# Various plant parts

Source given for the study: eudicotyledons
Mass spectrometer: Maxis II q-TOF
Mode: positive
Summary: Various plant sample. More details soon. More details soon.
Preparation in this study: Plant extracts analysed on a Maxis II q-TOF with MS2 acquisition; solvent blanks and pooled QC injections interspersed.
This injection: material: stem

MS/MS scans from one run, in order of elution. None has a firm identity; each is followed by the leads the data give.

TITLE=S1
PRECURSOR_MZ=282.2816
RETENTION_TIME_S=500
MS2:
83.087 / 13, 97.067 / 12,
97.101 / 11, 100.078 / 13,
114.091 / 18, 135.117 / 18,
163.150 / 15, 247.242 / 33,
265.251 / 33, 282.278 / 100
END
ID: Probably FA 18:1 amide, C18H35NO, as [M+H]+. Confidence 0.71.
Peaks: 83.087: C6H11+; 97.101: C7H13+; 114.091: C6H12NO+; 135.117: C10H15+; 247.242: C18H31+ (loss of H2O + NH3); 265.251: C18H33O+ (loss of NH3); 282.278: precursor

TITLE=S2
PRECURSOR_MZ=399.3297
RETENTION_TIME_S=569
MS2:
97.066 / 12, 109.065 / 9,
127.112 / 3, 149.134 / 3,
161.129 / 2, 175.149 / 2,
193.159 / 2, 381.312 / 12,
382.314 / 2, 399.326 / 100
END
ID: Likely formula C27H42O2 ([M+H]+, ion C27H43O2+). Likely class: Steroids and steroid derivatives. This scan alone may not settle the call. Confidence 0.85.
Peaks: 97.066: C6H9O+; 109.065: C7H9O+; 127.112: C8H15O+; 175.149: C13H19+; 193.159: C13H21O+; 381.312: C27H41O+ (loss of H2O); 399.326: precursor
Structure candidates for C27H42O2 [M+H]+, most likely first: Cholest-4-ene-3,24-dione, CC(C)C(=O)CCC(C)C1CCC2C3CCC4=CC(=O)CCC4(C)C3CCC12C 0.10; C=CC(C)(C)C(O)C(C)C1CCC2C3CCC4=CC(=O)CCC4(C)C3CCC12C 0.03; other 0.87

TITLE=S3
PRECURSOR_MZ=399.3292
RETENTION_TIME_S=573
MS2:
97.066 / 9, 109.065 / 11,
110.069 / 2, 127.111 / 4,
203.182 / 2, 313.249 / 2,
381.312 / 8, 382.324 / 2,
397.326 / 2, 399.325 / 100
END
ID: Likely formula C27H42O2 ([M+H]+, ion C27H43O2+). Confidence 0.90.
Peaks: 97.066: C6H9O+; 109.065: C7H9O+; 127.111: C8H15O+; 313.249: C22H33O+ (loss of C5H10O); 381.312: C27H41O+ (loss of H2O); 399.325: precursor
Structure candidates for C27H42O2 [M+H]+, most likely first: Cholest-4-ene-3,24-dione, CC(C)C(=O)CCC(C)C1CCC2C3CCC4=CC(=O)CCC4(C)C3CCC12C 0.13; C=CC(C)(C)C(O)C(C)C1CCC2C3CCC4=CC(=O)CCC4(C)C3CCC12C 0.03; other 0.84

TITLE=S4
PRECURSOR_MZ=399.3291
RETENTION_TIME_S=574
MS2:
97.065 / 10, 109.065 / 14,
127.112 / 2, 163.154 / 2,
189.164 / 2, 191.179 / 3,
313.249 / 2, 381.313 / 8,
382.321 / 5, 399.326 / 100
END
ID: Likely formula C27H42O2 ([M+H]+, ion C27H43O2+). This scan alone may not settle the call. Confidence 0.88.
Peaks: 97.065: C6H9O+; 109.065: C7H9O+; 127.112: C8H15O+; 189.164: C14H21+; 191.179: C14H23+; 313.249: C22H33O+ (loss of C5H10O); 381.313: C27H41O+ (loss of H2O); 399.326: precursor
Structure candidates for C27H42O2 [M+H]+, most likely first: Cholest-4-ene-3,24-dione, CC(C)C(=O)CCC(C)C1CCC2C3CCC4=CC(=O)CCC4(C)C3CCC12C 0.11; C=CC(C)(C)C(O)C(C)C1CCC2C3CCC4=CC(=O)CCC4(C)C3CCC12C 0.03; other 0.86

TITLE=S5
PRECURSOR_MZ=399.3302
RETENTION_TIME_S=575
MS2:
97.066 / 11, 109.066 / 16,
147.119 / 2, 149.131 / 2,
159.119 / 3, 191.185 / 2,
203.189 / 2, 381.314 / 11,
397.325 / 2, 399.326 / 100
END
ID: Ion formula probably C27H43O2+. This scan alone may not settle the call. Confidence 0.71.
Peaks: 97.066: C6H9O+; 109.066: C7H9O+; 381.314: C27H41O+ (loss of H2O); 399.326: precursor

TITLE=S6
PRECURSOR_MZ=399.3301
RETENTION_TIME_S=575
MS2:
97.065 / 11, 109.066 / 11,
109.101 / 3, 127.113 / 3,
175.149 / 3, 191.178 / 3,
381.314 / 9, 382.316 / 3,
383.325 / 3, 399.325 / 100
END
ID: Likely formula C27H42O2 ([M+H]+, ion C27H43O2+). Likely class: Steroids and steroid derivatives. This scan alone may not settle the call. Confidence 0.87.
Peaks: 97.065: C6H9O+; 109.066: C7H9O+; 109.101: C8H13+; 127.113: C8H15O+; 175.149: C13H19+; 191.178: C14H23+; 381.314: C27H41O+ (loss of H2O); 399.325: precursor
Structure candidates for C27H42O2 [M+H]+, most likely first: Cholest-4-ene-3,24-dione, CC(C)C(=O)CCC(C)C1CCC2C3CCC4=CC(=O)CCC4(C)C3CCC12C 0.11; C=CC(C)(C)C(O)C(C)C1CCC2C3CCC4=CC(=O)CCC4(C)C3CCC12C 0.03; other 0.86

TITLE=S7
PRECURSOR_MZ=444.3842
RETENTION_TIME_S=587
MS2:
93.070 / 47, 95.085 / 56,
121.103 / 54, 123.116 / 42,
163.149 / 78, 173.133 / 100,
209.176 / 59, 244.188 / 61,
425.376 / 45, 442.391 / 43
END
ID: Ion formula probably C29H50NO2+. This scan alone may not settle the call. Confidence 0.81.
Peaks: 93.070: C7H9+; 95.085: C7H11+; 123.116: C9H15+; 163.149: C12H19+; 173.133: C13H17+

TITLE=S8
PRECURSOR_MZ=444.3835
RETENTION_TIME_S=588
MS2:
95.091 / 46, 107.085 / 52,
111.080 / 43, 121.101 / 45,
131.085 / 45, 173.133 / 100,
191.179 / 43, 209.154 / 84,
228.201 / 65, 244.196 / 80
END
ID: Ion formula probably C29H50NO2+. This scan alone may not settle the call.

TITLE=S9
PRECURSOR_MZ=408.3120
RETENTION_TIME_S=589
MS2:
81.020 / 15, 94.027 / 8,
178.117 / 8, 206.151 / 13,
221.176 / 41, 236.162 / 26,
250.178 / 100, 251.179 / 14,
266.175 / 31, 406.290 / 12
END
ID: Ranked ion formulas (unconfirmed): C24H42NO4+, score 0.80. Top candidate: [M+H]+ of C24H41NO4. Assuming C24H42NO4+: assigned ions: 266.175 C15H24NO3+, 250.178 C15H24NO2+, 236.162 C14H22NO2+, 221.176 C11H25O4+, 94.027 C5H4NO+. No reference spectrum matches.

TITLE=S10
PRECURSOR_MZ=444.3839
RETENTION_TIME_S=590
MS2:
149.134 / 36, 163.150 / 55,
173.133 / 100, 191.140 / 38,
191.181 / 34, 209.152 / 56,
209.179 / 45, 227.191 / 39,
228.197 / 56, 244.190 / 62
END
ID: Ion formula probably C29H50NO2+. This scan alone may not settle the call. Confidence 0.80.
Peaks: 163.150: C12H19+; 173.133: C13H17+; 191.181: C14H23+; 209.152: C13H21O2+; 228.197: C13H26NO2+

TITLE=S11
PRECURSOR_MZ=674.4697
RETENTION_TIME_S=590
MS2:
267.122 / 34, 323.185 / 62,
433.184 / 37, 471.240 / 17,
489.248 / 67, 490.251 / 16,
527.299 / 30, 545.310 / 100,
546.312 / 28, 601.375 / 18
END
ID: [M+NH4]+ of C39H60O8; a weak lead is CC(C)(C)c1cc(CCC(=O)OCC(CO)(CO)COC(=O)CCc2cc(C(C)(C)C)c(O)c(C(C)(C)C)c2)cc(C(C)(C)C)c1O or something close to it. Likely class: Benzene and substituted derivatives. Confidence 0.52.
Peaks: 267.122: C14H19O5+; 323.185: C18H27O5+; 433.184: C23H29O8+; 489.248: C27H37O8+; 545.310: C31H45O8+; 601.375: C35H53O8+ (loss of C4H11N)
Structure candidates for C39H60O8 [M+NH4]+, most likely first: CC(C)(C)c1cc(CCC(=O)OCC(CO)(CO)COC(=O)CCc2cc(C(C)(C)C)c(O)c(C(C)(C)C)c2)cc(C(C)(C)C)c1O 0.43; other 0.57

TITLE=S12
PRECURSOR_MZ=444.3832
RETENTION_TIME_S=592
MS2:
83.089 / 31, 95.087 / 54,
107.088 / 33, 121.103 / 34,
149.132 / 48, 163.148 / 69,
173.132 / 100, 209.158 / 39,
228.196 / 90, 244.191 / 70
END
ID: Ion formula probably C29H50NO2+. This scan alone may not settle the call. Confidence 0.83.
Peaks: 95.087: C7H11+; 163.148: C12H19+; 173.132: C13H17+; 228.196: C13H26NO2+

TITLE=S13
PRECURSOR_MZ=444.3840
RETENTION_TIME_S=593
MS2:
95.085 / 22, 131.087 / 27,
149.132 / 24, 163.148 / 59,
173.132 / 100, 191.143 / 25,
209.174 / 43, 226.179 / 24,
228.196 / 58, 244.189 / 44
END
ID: Ion formula probably C29H50NO2+. This scan alone may not settle the call. Confidence 0.82.
Peaks: 95.085: C7H11+; 131.087: C10H11+; 163.148: C12H19+; 173.132: C13H17+; 191.143: C13H19O+; 226.179: C13H24NO2+; 228.196: C13H26NO2+

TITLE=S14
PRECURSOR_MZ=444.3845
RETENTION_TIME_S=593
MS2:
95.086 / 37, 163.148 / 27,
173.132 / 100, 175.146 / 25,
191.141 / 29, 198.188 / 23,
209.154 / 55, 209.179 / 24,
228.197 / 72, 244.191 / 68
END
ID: Ion formula probably C29H50NO2+. This scan alone may not settle the call. Confidence 0.77.
Peaks: 95.086: C7H11+; 163.148: C12H19+; 173.132: C13H17+; 191.141: C13H19O+; 209.154: C13H21O2+; 228.197: C13H26NO2+

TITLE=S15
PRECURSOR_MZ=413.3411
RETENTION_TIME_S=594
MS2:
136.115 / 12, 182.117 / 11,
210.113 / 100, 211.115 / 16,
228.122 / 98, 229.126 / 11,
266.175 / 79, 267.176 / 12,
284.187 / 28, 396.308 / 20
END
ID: Likely formula C23H41NO4 ([M+NH4]+, ion C23H45N2O4+). Confidence 0.80.
Peaks: 182.117: C10H16NO2+; 210.113: C11H16NO3+; 228.122: C11H18NO4+; 284.187: C15H26NO4+; 396.308: C23H42NO4+ (loss of NH3)
